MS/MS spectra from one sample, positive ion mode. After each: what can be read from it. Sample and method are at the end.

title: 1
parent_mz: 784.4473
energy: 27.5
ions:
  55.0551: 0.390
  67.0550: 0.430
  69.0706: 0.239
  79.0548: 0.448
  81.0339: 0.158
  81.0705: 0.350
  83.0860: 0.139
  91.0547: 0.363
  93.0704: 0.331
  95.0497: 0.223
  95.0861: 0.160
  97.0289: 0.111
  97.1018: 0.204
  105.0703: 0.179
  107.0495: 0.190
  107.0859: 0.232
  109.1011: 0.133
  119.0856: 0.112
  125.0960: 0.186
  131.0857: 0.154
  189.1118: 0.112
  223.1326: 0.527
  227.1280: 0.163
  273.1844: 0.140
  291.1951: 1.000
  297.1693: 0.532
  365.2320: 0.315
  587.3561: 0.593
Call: Ion C40H66NO14+, likely [M+NH4]+ of C40H62O14; structure open. Estimated probability 0.78.
Peaks: 55.0551 C4H7+ | 67.0550 C5H7+ | 69.0706 C5H9+ | 79.0548 C6H7+ | 81.0339 C5H5O+ | 81.0705 C6H9+ | 83.0860 C6H11+ | 91.0547 C7H7+ | 93.0704 C7H9+ | 95.0497 C6H7O+ | 95.0861 C7H11+ | 97.0289 C5H5O2+ | 97.1018 C7H13+ | 105.0703 C8H9+ | 107.0495 C7H7O+ | 107.0859 C8H11+ | 109.1011 C8H13+ | 119.0856 C9H11+ | 125.0960 C8H13O+ | 131.0857 C10H11+ | 189.1118 C9H17O4+ | 223.1326 C13H19O3+ | 227.1280 C12H19O4+ | 273.1844 C18H25O2+ | 291.1951 C18H27O3+ | 297.1693 C16H25O5+ | 365.2320 C21H33O5+

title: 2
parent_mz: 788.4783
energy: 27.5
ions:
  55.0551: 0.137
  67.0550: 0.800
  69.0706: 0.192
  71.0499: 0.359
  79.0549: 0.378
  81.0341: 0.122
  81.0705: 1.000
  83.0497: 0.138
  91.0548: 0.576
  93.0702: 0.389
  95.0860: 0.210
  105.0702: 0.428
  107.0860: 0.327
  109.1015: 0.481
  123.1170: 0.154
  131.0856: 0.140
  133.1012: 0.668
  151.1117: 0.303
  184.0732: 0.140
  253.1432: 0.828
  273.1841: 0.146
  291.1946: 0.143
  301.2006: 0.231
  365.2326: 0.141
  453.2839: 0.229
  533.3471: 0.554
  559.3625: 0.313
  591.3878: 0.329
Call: Low-mass fragments fit 151.1117 C10H15O+, 133.1012 C10H13+, 131.0856 C10H11+, 123.1170 C9H15+, 109.1015 C8H13+, 107.0860 C8H11+, 105.0702 C8H9+, 95.0860 C7H11+, 93.0702 C7H9+, 91.0548 C7H7+, 83.0497 C5H7O+, 81.0341 C5H5O+, 79.0549 C6H7+. Possible markers: 91.0548 (benzyl or tropylium).

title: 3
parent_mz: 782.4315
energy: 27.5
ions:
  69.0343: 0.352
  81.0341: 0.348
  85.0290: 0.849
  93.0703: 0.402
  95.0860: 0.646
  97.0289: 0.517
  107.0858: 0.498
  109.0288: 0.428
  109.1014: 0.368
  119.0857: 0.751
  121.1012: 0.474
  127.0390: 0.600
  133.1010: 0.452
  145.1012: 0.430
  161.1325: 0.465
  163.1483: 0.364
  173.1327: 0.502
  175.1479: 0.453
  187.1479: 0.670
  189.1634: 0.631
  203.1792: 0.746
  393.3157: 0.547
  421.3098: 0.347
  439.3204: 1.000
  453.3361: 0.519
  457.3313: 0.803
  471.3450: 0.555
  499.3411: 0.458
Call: Ion C40H64NO14+, likely [M+NH4]+ of C40H60O14; structure open. Estimated probability 0.71.
Peaks: 69.0343 C4H5O+ | 81.0341 C5H5O+ | 85.0290 C4H5O2+ | 93.0703 C7H9+ | 95.0860 C7H11+ | 97.0289 C5H5O2+ | 107.0858 C8H11+ | 109.0288 C6H5O2+ | 109.1014 C8H13+ | 119.0857 C9H11+ | 121.1012 C9H13+ | 127.0390 C6H7O3+ | 133.1010 C10H13+ | 145.1012 C11H13+ | 161.1325 C12H17+ | 163.1483 C12H19+ | 173.1327 C13H17+ | 175.1479 C13H19+ | 187.1479 C14H19+ | 189.1634 C14H21+ | 203.1792 C15H23+ | 393.3157 C28H41O+ | 421.3098 C29H41O2+ | 439.3204 C29H43O3+ | 453.3361 C30H45O3+ | 457.3313 C29H45O4+ | 499.3411 C31H47O5+

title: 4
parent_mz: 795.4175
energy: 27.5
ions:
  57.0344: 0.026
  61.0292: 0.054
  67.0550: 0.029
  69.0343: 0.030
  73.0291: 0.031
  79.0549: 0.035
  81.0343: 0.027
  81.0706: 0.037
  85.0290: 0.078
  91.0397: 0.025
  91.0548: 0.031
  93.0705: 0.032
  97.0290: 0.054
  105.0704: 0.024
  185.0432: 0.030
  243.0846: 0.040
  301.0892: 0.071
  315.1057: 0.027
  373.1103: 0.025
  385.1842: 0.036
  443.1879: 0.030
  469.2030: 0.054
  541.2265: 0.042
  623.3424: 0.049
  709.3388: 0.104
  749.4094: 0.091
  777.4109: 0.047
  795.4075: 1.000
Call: Low-mass fragments fit 105.0704 C8H9+, 97.0290 C5H5O2+, 93.0705 C7H9+, 91.0548 C7H7+, 85.0290 C4H5O2+, 79.0549 C6H7+. Possible markers: 91.0548 (benzyl or tropylium).

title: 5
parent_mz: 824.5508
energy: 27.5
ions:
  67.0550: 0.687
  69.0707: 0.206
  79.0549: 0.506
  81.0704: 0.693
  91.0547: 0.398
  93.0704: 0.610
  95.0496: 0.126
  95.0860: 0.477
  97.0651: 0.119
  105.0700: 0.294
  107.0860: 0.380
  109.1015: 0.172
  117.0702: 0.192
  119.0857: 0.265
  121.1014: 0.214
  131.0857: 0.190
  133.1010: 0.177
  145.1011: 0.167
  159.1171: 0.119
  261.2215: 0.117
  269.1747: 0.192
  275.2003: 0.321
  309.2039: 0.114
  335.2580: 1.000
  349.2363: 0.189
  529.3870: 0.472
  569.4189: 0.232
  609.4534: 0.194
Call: Low-mass fragments fit 159.1171 C12H15+, 145.1011 C11H13+, 133.1010 C10H13+, 131.0857 C10H11+, 121.1014 C9H13+, 119.0857 C9H11+, 117.0702 C9H9+, 109.1015 C8H13+, 107.0860 C8H11+, 105.0700 C8H9+, 97.0651 C6H9O+, 95.0860 C7H11+, 95.0496 C6H7O+, 93.0704 C7H9+, 91.0547 C7H7+, 81.0704 C6H9+, 79.0549 C6H7+. Possible markers: 91.0547 (benzyl or tropylium).

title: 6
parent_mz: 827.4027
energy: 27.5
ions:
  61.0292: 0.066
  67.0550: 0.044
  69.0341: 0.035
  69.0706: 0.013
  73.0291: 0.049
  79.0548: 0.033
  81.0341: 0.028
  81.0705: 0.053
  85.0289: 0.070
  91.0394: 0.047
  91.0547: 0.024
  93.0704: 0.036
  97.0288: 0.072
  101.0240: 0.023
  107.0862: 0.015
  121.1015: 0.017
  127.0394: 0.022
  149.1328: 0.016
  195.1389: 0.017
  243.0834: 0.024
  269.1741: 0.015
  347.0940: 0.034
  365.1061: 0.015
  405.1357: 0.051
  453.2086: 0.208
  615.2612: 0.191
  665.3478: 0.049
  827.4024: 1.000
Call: Tentative composition C39H64NaO17+. Estimated probability 0.61.
Peaks: 61.0292 C2H5O2+ | 67.0550 C5H7+ | 69.0341 C4H5O+ | 69.0706 C5H9+ | 73.0291 C3H5O2+ | 79.0548 C6H7+ | 81.0341 C5H5O+ | 81.0705 C6H9+ | 85.0289 C4H5O2+ | 91.0394 C3H7O3+ | 91.0547 C7H7+ | 93.0704 C7H9+ | 97.0288 C5H5O2+ | 101.0240 C4H5O3+ | 107.0862 C8H11+ | 121.1015 C9H13+ | 127.0394 C6H7O3+ | 149.1328 C11H17+ | 195.1389 C12H19O2+ | 243.0834 C9H16NaO6+ | 269.1741 C15H25O4+ | 365.1061 C12H22NaO11+ | 615.2612 C27H44NaO14+ | 827.4024 C39H64NaO17+ (precursor)

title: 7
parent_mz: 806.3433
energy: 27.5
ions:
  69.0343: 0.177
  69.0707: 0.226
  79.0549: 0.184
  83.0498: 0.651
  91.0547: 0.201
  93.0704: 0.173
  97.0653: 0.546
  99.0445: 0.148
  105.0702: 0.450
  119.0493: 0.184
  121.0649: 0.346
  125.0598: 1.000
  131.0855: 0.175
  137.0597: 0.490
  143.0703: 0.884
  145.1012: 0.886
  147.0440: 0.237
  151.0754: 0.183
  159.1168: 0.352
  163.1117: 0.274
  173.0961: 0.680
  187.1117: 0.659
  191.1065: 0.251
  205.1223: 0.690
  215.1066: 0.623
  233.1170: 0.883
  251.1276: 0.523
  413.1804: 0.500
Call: Low-mass fragments fit 163.1117 C11H15O+, 159.1168 C12H15+, 145.1012 C11H13+, 143.0703 C7H11O3+, 131.0855 C10H11+, 125.0598 C7H9O2+, 121.0649 C8H9O+, 105.0702 C8H9+, 99.0445 C5H7O2+, 97.0653 C6H9O+, 93.0704 C7H9+, 91.0547 C7H7+, 83.0498 C5H7O+, 79.0549 C6H7+. Possible markers: 91.0547 (benzyl or tropylium).

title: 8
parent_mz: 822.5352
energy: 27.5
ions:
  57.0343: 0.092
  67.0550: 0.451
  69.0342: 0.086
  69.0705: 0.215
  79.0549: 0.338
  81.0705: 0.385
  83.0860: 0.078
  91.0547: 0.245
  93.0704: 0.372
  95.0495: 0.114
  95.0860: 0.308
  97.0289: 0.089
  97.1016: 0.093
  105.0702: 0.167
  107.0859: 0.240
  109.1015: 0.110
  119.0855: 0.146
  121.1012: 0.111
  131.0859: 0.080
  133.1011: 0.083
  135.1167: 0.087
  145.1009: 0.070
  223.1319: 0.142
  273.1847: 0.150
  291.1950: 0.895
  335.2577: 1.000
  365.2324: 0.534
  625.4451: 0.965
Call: Ion C45H76NO12+, likely [M+NH4]+ of C45H72O12; structure open. Estimated probability 0.74.
Peaks: 57.0343 C3H5O+ | 67.0550 C5H7+ | 69.0342 C4H5O+ | 69.0705 C5H9+ | 79.0549 C6H7+ | 81.0705 C6H9+ | 83.0860 C6H11+ | 91.0547 C7H7+ | 93.0704 C7H9+ | 95.0495 C6H7O+ | 95.0860 C7H11+ | 97.0289 C5H5O2+ | 97.1016 C7H13+ | 105.0702 C8H9+ | 107.0859 C8H11+ | 109.1015 C8H13+ | 119.0855 C9H11+ | 121.1012 C9H13+ | 131.0859 C10H11+ | 133.1011 C10H13+ | 135.1167 C10H15+ | 145.1009 C11H13+ | 273.1847 C18H25O2+ | 291.1950 C18H27O3+ | 335.2577 C21H35O3+ | 365.2324 C21H33O5+ | 625.4451 C39H61O6+

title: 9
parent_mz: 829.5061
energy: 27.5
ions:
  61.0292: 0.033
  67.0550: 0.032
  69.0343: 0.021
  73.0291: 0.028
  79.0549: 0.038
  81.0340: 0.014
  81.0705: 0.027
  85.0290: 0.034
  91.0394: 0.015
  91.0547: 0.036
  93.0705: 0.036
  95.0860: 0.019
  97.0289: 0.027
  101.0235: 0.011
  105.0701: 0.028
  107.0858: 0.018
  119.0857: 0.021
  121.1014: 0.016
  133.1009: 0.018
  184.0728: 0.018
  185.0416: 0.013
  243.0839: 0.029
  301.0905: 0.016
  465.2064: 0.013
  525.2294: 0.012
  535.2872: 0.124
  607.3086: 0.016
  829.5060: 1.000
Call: Low-mass fragments fit 133.1009 C10H13+, 121.1014 C9H13+, 119.0857 C9H11+, 107.0858 C8H11+, 105.0701 C8H9+, 101.0235 C4H5O3+, 97.0289 C5H5O2+, 95.0860 C7H11+, 93.0705 C7H9+, 91.0547 C7H7+, 91.0394 C3H7O3+, 85.0290 C4H5O2+, 81.0705 C6H9+, 81.0340 C5H5O+, 79.0549 C6H7+. Possible markers: 91.0547 (benzyl or tropylium).

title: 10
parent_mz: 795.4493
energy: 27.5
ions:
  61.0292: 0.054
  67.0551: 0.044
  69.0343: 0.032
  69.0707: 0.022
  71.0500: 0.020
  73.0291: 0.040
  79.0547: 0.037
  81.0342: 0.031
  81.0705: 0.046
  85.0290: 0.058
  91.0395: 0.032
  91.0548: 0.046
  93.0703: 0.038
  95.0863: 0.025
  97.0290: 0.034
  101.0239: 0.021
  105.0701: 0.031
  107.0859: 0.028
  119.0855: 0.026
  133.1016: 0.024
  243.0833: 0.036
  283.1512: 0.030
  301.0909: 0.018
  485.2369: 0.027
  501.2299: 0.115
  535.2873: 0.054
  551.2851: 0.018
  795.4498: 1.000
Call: Tentative composition C40H68NaO14+. Estimated probability 0.59.
Peaks: 61.0292 C2H5O2+ | 67.0551 C5H7+ | 69.0343 C4H5O+ | 69.0707 C5H9+ | 71.0500 C4H7O+ | 73.0291 C3H5O2+ | 79.0547 C6H7+ | 81.0342 C5H5O+ | 81.0705 C6H9+ | 85.0290 C4H5O2+ | 91.0395 C3H7O3+ | 91.0548 C7H7+ | 93.0703 C7H9+ | 95.0863 C7H11+ | 97.0290 C5H5O2+ | 101.0239 C4H5O3+ | 105.0701 C8H9+ | 107.0859 C8H11+ | 119.0855 C9H11+ | 133.1016 C10H13+ | 243.0833 C9H16NaO6+ | 283.1512 C13H24NaO5+ | 485.2369 C22H38NaO10+ | 501.2299 C22H38NaO11+ | 535.2873 C27H44NaO9+ | 795.4498 C40H68NaO14+ (precursor)

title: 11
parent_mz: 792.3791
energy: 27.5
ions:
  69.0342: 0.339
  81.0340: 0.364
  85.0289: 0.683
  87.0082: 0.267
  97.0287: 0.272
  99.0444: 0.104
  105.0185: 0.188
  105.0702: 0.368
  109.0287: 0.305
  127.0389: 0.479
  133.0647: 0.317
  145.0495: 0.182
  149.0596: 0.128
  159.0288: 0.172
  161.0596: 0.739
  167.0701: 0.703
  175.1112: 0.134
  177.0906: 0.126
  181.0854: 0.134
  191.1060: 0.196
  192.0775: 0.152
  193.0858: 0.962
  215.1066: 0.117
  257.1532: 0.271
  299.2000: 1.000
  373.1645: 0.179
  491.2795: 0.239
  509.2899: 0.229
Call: Low-mass fragments fit 159.0288 C6H7O5+, 127.0389 C6H7O3+, 109.0287 C6H5O2+, 105.0702 C8H9+, 105.0185 C3H5O4+, 99.0444 C5H7O2+, 97.0287 C5H5O2+, 87.0082 C3H3O3+, 85.0289 C4H5O2+, 81.0340 C5H5O+.

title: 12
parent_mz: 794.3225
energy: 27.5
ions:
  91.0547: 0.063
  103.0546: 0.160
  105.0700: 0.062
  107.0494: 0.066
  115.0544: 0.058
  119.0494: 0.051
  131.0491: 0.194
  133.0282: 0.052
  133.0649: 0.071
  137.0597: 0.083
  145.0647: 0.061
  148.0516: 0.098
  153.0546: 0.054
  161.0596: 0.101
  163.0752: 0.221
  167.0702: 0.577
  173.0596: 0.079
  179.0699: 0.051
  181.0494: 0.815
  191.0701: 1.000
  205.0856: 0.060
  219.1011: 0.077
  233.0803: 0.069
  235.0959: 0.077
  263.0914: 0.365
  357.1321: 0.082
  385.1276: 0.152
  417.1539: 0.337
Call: Tentatively COc1cc(C(O)C(CO)Oc2c(OC)cc(C3OC(c4cc(OC)c(O)c(OC)c4)C4COCC34)cc2OC)ccc1OC1OC(CO)C(O)C(O)C1O or a related isomer (C38H48O17, [M+NH4]+). Class: Lignan glycosides. Estimated probability 0.51.
Peaks: 91.0547 C7H7+ | 103.0546 C8H7+ | 105.0700 C8H9+ | 107.0494 C7H7O+ | 115.0544 C9H7+ | 119.0494 C8H7O+ | 131.0491 C9H7O+ | 133.0282 C8H5O2+ | 133.0649 C9H9O+ | 137.0597 C8H9O2+ | 145.0647 C10H9O+ | 153.0546 C8H9O3+ | 161.0596 C10H9O2+ | 163.0752 C10H11O2+ | 167.0702 C9H11O3+ | 173.0596 C11H9O2+ | 179.0699 C10H11O3+ | 181.0494 C9H9O4+ | 191.0701 C11H11O3+ | 205.0856 C12H13O3+ | 219.1011 C13H15O3+ | 233.0803 C13H13O4+ | 235.0959 C13H15O4+ | 263.0914 C14H15O5+ | 385.1276 C21H21O7+ | 417.1539 C22H25O8+

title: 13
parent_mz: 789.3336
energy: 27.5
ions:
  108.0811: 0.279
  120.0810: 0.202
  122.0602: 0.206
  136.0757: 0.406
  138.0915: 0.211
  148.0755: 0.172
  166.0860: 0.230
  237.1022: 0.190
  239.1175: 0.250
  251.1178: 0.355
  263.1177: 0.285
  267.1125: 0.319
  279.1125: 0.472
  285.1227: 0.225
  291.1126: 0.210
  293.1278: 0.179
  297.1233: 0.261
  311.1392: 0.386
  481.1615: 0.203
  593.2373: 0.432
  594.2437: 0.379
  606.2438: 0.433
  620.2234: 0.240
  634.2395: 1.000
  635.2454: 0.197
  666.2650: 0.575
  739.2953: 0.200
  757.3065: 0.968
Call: Ion C41H49N4O12+, likely [M+H]+ of C41H48N4O12; structure open. Estimated probability 0.77.
Peaks: 108.0811 C7H10N+ | 120.0810 C8H10N+ | 122.0602 C7H8NO+ | 136.0757 C8H10NO+ | 138.0915 C8H12NO+ | 148.0755 C9H10NO+ | 166.0860 C9H12NO2+ | 237.1022 C15H13N2O+ | 239.1175 C15H15N2O+ | 251.1178 C16H15N2O+ | 263.1177 C17H15N2O+ | 267.1125 C16H15N2O2+ | 279.1125 C17H15N2O2+ | 291.1126 C18H15N2O2+ | 297.1233 C17H17N2O3+ | 311.1392 C18H19N2O3+ | 481.1615 C25H25N2O8+ | 594.2437 C31H36N3O9+ | 606.2438 C32H36N3O9+ | 620.2234 C32H34N3O10+ | 634.2395 C33H36N3O10+ | 666.2650 C34H40N3O11+ | 757.3065 C40H45N4O11+ (loss of CH4O)

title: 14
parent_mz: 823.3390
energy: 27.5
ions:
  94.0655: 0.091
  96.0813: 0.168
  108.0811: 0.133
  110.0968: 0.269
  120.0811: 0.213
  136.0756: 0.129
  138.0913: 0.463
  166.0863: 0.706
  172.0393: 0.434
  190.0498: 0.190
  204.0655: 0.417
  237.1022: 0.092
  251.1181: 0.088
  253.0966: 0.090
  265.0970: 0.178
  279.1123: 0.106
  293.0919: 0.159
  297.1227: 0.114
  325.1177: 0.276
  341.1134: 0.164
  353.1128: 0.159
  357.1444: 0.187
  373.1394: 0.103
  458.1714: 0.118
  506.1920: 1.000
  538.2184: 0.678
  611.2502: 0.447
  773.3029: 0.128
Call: Ion C41H51N4O14+, likely [M+H]+ of C41H50N4O14; structure open. Class: Tetrapyrroles and derivatives. Estimated probability 0.85.
Peaks: 94.0655 C6H8N+ | 96.0813 C6H10N+ | 108.0811 C7H10N+ | 110.0968 C7H12N+ | 120.0811 C8H10N+ | 136.0756 C8H10NO+ | 138.0913 C8H12NO+ | 166.0863 C9H12NO2+ | 172.0393 C10H6NO2+ | 190.0498 C10H8NO3+ | 204.0655 C11H10NO3+ | 237.1022 C15H13N2O+ | 251.1181 C16H15N2O+ | 253.0966 C15H13N2O2+ | 265.0970 C16H13N2O2+ | 279.1123 C17H15N2O2+ | 293.0919 C17H13N2O3+ | 325.1177 C18H17N2O4+ | 341.1134 C18H17N2O5+ | 353.1128 C19H17N2O5+ | 357.1444 C19H21N2O5+ | 373.1394 C19H21N2O6+ | 458.1714 C26H24N3O5+ | 506.1920 C27H28N3O7+ | 538.2184 C28H32N3O8+ | 773.3029 C40H45N4O12+ (loss of CH6O2)

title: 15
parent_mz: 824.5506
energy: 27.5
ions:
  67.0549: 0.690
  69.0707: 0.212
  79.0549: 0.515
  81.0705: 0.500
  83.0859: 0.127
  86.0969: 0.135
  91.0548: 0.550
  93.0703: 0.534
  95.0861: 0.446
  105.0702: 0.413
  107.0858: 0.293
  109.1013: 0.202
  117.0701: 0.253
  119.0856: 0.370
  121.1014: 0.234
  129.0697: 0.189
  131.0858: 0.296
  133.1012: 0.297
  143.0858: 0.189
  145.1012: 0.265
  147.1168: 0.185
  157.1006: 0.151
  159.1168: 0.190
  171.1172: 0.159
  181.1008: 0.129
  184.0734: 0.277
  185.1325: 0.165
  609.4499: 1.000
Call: Tentative composition C45H78NO12+. Estimated probability 0.51.
Peaks: 67.0549 C5H7+ | 69.0707 C5H9+ | 79.0549 C6H7+ | 81.0705 C6H9+ | 83.0859 C6H11+ | 91.0548 C7H7+ | 93.0703 C7H9+ | 95.0861 C7H11+ | 105.0702 C8H9+ | 107.0858 C8H11+ | 109.1013 C8H13+ | 117.0701 C9H9+ | 119.0856 C9H11+ | 121.1014 C9H13+ | 129.0697 C10H9+ | 131.0858 C10H11+ | 133.1012 C10H13+ | 143.0858 C11H11+ | 145.1012 C11H13+ | 147.1168 C11H15+ | 157.1006 C12H13+ | 159.1168 C12H15+ | 171.1172 C13H15+ | 181.1008 C14H13+ | 184.0734 C9H12O4+• | 185.1325 C14H17+
